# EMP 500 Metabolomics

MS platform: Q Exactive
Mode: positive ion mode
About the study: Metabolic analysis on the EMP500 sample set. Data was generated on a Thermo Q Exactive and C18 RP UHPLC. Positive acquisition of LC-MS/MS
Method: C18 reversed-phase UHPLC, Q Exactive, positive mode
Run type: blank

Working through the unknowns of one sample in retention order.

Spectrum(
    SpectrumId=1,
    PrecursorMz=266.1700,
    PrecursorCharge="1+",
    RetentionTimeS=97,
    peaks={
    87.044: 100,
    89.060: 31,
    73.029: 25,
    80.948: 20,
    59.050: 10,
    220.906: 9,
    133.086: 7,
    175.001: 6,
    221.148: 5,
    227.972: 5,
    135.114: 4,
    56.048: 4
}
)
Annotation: By mass alone: 133.086 C6H13O3+, 89.060 C4H9O2+, 87.044 C4H7O2+, 73.029 C3H5O2+, 59.050 C3H7O+. Often a marker: 89.060 (polyethylene glycol unit); isomers are possible. Candidate ion formulas, none certain: C10H24N3O5+ 0.27. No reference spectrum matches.

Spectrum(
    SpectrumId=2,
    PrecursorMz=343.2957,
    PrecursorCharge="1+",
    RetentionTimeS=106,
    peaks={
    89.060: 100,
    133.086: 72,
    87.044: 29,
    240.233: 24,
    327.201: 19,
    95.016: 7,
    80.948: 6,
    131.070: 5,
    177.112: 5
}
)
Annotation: Ion formula probably C19H39N2O3+. (p = 0.75).
Assigned peaks: 87.044 C4H7O2+; 131.070 C6H11O3+; 240.233 C15H30NO+

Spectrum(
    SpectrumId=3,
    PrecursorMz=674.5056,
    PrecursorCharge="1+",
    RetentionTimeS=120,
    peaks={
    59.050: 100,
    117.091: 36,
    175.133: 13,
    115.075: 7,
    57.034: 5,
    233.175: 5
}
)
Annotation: [M+NH4]+ of C33H68O12, probably PPG (11), CC(O)COC(C)COC(C)COC(C)COC(C)COC(C)COC(C)COC(C)COC(C)COC(C)COC(C)CO. Class: Organooxygen compounds. (p = 0.84).
Assigned peaks: 57.034 C3H5O+; 59.050 C3H7O+; 115.075 C6H11O2+; 117.091 C6H13O2+; 175.133 C9H19O3+; 233.175 C12H25O4+
Chance of each structure for C33H68O12 [M+NH4]+: 0.84 PPG (11), CC(O)COC(C)COC(C)COC(C)COC(C)COC(C)COC(C)COC(C)COC(C)COC(C)COC(C)CO; 0.16 none of these

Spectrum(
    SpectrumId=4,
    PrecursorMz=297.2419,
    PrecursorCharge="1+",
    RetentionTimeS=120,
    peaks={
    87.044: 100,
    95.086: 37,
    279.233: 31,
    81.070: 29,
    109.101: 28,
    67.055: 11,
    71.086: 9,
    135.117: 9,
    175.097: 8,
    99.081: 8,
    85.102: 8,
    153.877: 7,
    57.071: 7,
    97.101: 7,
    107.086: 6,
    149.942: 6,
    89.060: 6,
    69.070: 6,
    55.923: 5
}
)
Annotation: Ion formula probably C18H33O3+. The call may need more than this one scan. (p = 0.62).
Assigned peaks: 57.071 C4H9+; 67.055 C5H7+; 69.070 C5H9+; 71.086 C5H11+; 81.070 C6H9+; 85.102 C6H13+; 87.044 C4H7O2+; 95.086 C7H11+; 97.101 C7H13+; 99.081 C6H11O+; 107.086 C8H11+; 109.101 C8H13+; 135.117 C10H15+; 279.233 C18H31O2+ (H2O lost)

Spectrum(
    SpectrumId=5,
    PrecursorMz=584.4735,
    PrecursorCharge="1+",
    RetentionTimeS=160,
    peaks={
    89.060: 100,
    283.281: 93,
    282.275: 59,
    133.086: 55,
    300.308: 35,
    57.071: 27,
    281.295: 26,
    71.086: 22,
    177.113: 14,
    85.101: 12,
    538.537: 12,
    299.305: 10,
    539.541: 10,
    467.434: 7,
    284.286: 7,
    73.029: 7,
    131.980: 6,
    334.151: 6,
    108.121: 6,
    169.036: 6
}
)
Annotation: By mass alone: 89.060 C4H9O2+, 85.101 C6H13+, 73.029 C3H5O2+, 71.086 C5H11+, 57.071 C4H9+. Often a marker: 89.060 (polyethylene glycol unit); isomers are possible. Formula: undetermined. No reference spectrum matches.

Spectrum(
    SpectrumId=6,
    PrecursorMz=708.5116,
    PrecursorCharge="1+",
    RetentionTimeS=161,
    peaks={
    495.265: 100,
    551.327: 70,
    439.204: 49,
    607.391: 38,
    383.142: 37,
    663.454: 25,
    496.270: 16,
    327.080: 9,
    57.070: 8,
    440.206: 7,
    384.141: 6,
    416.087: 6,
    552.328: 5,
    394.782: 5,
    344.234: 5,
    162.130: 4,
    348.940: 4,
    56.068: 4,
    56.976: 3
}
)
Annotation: Mass differences fit C2H7N to 663.454. By mass alone: 57.070 C4H9+. Formula: undetermined. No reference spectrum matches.

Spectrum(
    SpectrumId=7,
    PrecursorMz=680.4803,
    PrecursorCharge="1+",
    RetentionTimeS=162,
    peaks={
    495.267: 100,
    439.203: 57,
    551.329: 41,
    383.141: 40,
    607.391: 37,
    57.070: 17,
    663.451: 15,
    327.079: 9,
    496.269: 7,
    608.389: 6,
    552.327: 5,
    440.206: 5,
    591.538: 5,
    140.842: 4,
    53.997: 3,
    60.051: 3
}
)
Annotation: [M+NH4]+ of C42H63O4P, probably Tris(2,4-di-tert-butylphenyl)phosphate, CC(C)(C)c1ccc(OP(=O)(Oc2ccc(C(C)(C)C)cc2C(C)(C)C)Oc2ccc(C(C)(C)C)cc2C(C)(C)C)c(C(C)(C)C)c1. Class: Organic phosphoric acids and derivatives. (p = 0.86).
Assigned peaks: 57.070 C4H9+; 383.141 C22H24O4P+; 439.203 C26H32O4P+; 495.267 C30H40O4P+; 551.329 C34H48O4P+; 552.327 C33H47NO4P+; 607.391 C38H56O4P+ (C4H11N lost); 608.389 C37H55NO4P+ (C5H12 lost); 663.451 C42H64O4P+ (NH3 lost)
Chance of each structure for C42H63O4P [M+NH4]+: 0.86 Tris(2,4-di-tert-butylphenyl)phosphate, CC(C)(C)c1ccc(OP(=O)(Oc2ccc(C(C)(C)C)cc2C(C)(C)C)Oc2ccc(C(C)(C)C)cc2C(C)(C)C)c(C(C)(C)C)c1; 0.14 none of these

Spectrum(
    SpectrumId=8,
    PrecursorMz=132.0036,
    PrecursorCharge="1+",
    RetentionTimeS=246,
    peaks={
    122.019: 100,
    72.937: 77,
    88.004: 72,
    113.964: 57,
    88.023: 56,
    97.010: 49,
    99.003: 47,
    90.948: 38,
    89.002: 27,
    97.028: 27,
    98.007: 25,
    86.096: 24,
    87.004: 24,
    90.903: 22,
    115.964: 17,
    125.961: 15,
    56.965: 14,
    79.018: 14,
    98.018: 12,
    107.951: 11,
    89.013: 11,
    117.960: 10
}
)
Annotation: Formula: undetermined. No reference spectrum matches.

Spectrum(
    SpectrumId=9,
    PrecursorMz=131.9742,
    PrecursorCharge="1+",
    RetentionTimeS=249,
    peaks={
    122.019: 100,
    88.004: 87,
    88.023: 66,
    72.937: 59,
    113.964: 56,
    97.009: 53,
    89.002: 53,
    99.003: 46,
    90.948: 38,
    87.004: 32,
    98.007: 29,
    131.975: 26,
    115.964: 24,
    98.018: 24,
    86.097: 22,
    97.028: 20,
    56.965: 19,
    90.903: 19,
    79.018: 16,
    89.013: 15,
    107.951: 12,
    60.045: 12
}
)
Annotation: Mass differences fit H2O to 113.964. Formula: undetermined. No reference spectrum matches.

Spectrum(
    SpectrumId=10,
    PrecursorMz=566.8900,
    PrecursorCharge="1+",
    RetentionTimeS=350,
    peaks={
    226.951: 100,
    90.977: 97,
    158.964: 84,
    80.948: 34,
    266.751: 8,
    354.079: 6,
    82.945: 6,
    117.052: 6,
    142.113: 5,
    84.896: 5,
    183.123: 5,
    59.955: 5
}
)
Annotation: Reads as inorganic or metal-containing ion. (p = 0.80)

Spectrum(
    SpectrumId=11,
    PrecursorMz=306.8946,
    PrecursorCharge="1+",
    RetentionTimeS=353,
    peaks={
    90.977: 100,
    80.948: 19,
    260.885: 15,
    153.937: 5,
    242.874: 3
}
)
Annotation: Reads as inorganic or metal-containing ion. (p = 0.80)

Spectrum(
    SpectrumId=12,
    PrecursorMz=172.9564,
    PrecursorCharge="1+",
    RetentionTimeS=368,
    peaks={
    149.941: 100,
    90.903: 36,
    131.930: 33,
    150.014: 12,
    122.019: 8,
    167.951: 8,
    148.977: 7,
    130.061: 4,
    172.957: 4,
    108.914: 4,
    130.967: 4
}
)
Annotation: Reads as inorganic or metal-containing ion. (p = 0.80)

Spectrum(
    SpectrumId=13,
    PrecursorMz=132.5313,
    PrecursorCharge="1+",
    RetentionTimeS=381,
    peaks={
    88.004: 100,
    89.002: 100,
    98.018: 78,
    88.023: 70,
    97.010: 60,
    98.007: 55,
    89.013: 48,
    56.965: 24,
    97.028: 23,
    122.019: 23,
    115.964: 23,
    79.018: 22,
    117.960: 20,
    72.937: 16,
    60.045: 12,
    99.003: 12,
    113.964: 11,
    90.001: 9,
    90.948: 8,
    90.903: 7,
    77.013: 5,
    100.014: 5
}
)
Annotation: Formula: undetermined. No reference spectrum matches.

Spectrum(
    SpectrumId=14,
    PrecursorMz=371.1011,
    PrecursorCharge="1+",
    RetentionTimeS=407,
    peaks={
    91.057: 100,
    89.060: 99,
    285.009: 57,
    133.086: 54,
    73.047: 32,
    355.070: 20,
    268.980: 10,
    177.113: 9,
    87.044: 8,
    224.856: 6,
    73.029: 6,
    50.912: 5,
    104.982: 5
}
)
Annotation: By mass alone: 89.060 C4H9O2+, 87.044 C4H7O2+, 73.029 C3H5O2+. Often a marker: 89.060 (polyethylene glycol unit); isomers are possible. Formula: undetermined. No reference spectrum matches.

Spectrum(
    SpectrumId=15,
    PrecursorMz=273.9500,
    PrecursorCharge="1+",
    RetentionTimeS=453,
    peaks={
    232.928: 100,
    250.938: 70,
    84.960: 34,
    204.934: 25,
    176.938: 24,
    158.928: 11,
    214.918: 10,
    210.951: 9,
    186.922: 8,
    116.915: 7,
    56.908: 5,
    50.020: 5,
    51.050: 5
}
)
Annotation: Reads as inorganic or metal-containing ion. (p = 0.80)
